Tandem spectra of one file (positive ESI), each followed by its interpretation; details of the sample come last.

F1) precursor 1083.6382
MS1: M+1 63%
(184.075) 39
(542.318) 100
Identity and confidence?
Composition C56H97N2O14P2+; not identified further. This ion alone may not settle the call. Retention 167 s.

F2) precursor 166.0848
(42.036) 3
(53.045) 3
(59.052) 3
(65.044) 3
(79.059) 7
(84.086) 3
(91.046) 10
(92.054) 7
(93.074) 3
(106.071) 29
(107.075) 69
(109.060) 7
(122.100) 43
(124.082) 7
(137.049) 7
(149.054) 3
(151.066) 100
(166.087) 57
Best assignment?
C9H12NO2+; most likely C9H11NO2 as [M+H]+. No structure assigned. Much of the strong signal is not assigned to this ion. Retention 164 s.

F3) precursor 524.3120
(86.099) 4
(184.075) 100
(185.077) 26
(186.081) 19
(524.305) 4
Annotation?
Tentative composition C28H47NO6P+. Retention 167 s.

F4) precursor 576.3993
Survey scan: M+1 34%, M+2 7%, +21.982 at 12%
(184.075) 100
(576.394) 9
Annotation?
Likely the lipid LPC 22:2 or its isomer PC O-22:2 (C30H58NO7P, [M+H]+). Retention 161 s.

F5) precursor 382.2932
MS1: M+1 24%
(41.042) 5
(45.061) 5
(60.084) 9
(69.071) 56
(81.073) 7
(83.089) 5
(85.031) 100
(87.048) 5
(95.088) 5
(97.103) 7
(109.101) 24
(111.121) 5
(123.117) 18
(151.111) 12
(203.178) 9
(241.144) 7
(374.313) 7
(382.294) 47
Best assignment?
Tentative composition C22H40NO4+. The call may need more than this one scan. Retention 160 s.

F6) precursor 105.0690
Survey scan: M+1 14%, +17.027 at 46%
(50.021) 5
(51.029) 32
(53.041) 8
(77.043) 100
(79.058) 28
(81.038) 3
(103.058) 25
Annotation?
Tentative composition C8H9+. This ion alone may not settle the call. Much of the strong signal is not assigned to this ion. Retention 160 s.

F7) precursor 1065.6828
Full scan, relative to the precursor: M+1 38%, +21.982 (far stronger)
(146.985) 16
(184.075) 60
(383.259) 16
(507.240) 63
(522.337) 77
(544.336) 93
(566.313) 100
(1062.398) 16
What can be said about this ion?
Composition C52H104N2NaO14P2+; not identified further. This ion alone may not settle the call. Retention 166 s.

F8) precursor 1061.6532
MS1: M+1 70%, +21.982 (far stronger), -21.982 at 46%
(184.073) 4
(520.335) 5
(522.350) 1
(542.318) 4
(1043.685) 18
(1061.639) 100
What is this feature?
Composition C52H100N2NaO14P2+; not identified further. This ion alone may not settle the call. Retention 168 s.

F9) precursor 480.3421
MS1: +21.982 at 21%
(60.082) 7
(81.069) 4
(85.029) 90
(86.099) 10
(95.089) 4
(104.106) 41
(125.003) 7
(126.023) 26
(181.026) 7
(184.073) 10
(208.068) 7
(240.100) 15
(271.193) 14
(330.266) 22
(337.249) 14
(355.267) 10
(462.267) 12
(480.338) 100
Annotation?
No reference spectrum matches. No confident formula. Small ions: 86.099 C5H12N+, 60.082 C3H10N+. Retention 168 s.

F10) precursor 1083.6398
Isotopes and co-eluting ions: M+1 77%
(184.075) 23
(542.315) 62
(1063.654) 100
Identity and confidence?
Composition C56H97N2O14P2+; not identified further. This ion alone may not settle the call. Retention 166 s.

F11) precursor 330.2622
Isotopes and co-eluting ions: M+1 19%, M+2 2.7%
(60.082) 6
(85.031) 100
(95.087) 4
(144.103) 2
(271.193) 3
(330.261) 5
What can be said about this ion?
Tentative composition C18H36NO4+. The call may need more than this one scan. Much of the strong signal is not assigned to this ion. Retention 168 s.

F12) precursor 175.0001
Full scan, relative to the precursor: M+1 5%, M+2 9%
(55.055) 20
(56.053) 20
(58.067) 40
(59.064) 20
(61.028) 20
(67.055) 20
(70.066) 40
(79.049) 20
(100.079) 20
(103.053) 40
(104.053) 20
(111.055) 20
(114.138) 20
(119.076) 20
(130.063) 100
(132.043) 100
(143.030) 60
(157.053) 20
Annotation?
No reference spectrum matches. No confident formula. Small ions: 61.028 C2H5O2+. Retention 159 s.

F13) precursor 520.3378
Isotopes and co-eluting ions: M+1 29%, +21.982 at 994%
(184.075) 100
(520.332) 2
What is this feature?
Likely the lipid LPC 18:2 (C26H50NO7P, [M+H]+). Retention 168 s.

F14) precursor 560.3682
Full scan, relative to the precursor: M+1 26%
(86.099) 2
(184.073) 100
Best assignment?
A weak lead: LPC 21:3, C29H54NO7P, [M+H]+. Retention 164 s.

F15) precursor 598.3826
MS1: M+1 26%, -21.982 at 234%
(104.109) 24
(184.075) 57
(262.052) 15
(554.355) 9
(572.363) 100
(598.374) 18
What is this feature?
Composition C30H58NNaO7P+; not identified further. This ion alone may not settle the call. Retention 169 s.

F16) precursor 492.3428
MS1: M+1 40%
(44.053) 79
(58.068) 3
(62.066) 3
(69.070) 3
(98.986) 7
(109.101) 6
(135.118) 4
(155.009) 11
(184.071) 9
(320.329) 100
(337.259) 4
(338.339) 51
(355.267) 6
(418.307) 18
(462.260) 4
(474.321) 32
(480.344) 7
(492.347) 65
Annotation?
Fragment formulas: 135.118 C10H15+, 109.101 C8H13+, 98.986 H4O4P+. Tentative composition C25H51NO6P+. Retention 169 s.

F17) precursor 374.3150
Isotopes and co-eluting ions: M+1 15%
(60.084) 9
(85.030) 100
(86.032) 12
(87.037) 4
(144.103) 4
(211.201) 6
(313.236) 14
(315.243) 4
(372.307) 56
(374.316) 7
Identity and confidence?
Tentative composition C21H42NO4+. The selected precursor is its M+2 isotope peak. Retention 160 s.

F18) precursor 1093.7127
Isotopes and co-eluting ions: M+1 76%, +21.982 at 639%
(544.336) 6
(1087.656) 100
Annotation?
Composition C54H108N2NaO14P2+; not identified further. This ion alone may not settle the call. Much of the strong signal is not assigned to this ion. Retention 165 s.

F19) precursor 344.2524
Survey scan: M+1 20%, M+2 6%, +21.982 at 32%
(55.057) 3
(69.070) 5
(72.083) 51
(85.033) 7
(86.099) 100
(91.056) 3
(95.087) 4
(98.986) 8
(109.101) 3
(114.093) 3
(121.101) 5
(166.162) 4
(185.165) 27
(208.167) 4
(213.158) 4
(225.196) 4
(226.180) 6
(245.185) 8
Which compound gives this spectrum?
Fragment formulas: 226.180 C13H24NO2+, 185.165 C10H21N2O+, 86.099 C5H12N+, 72.083 C4H10N+. Tentatively Val-Leu-Ile, CCC(C)C(NC(=O)C(CC(C)C)NC(=O)C(N)C(C)C)C(=O)O or a related isomer (C17H33N3O4, [M+H]+). Class: Polypeptides. Retention 163 s.
Chance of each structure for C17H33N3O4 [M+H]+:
  0.06 Val-Ile-Ile, CCC(C)C(NC(=O)C(NC(=O)C(N)C(C)C)C(C)CC)C(=O)O
  0.04 Val-Ile-Leu, CCC(C)C(NC(=O)C(N)C(C)C)C(=O)NC(CC(C)C)C(=O)O
  0.03 Val-Leu-Ile, CCC(C)C(NC(=O)C(CC(C)C)NC(=O)C(N)C(C)C)C(=O)O
  0.87 not listed

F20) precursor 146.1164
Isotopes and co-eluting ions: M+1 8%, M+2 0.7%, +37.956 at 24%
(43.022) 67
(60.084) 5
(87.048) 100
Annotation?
Composition C7H16NO2+; not identified further. Much of the strong signal is not assigned to this ion. Retention 168 s.

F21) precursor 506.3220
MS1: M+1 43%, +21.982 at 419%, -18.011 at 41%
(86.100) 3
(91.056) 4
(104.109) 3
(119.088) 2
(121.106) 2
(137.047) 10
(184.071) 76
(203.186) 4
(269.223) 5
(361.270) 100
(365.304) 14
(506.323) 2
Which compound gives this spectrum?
Composition C25H49NO7P+; not identified further. Class: Glycerophospholipids. This scan alone may not settle the call. Retention 170 s.

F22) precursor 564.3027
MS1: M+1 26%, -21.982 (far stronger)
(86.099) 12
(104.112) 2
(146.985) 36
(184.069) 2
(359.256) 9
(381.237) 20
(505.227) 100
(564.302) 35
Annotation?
Composition C28H48NNaO7P+; not identified further. This ion alone may not settle the call. Retention 167 s.

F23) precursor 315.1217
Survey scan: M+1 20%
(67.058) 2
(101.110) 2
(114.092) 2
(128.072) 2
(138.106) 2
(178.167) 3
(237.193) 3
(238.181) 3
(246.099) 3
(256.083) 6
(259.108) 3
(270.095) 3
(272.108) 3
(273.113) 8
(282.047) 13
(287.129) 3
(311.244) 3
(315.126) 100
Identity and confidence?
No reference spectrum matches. No confident formula. Mass differences fit CO to 287.129, C2H2O to 273.113. Retention 162 s.

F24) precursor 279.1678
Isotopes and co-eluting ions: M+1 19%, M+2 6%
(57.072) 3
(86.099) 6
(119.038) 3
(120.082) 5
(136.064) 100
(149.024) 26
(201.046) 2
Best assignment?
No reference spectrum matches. Candidate ion formulas, none certain: C15H23N2O3+ 0.62. If right, neutral C15H22N2O3, [M+H]+. Assuming C15H23N2O3+: peaks explained: 149.024 C8H5O3+, 120.082 C8H10N+, 86.099 C5H12N+. Retention 161 s.

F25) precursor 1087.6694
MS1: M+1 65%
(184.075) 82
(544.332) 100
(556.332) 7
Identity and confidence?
Tentative composition C56H101N2O14P2+. This ion alone may not settle the call. Retention 165 s.

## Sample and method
Source: Haliotis discus hannai
Mass spectrometer: ABI Sciex 5600 TripleTOF
Study design: Juvenile Pacific abalone were acclimated at 10 °C or 30 °C for 62 days, then exposed to acute 31 °C heat stress. Hepatopancreas metabolomes were compared before and after heat exposure to study metabolic adaptation to heat.
Sample: material: hepatopancreas; treatment: 31 °C acute heat for 3 hours; method: positive ion mode, HILIC; acclimation: 30 °C for 62 days; heat exposure: group H exposure to 31°C for 3hours
Project: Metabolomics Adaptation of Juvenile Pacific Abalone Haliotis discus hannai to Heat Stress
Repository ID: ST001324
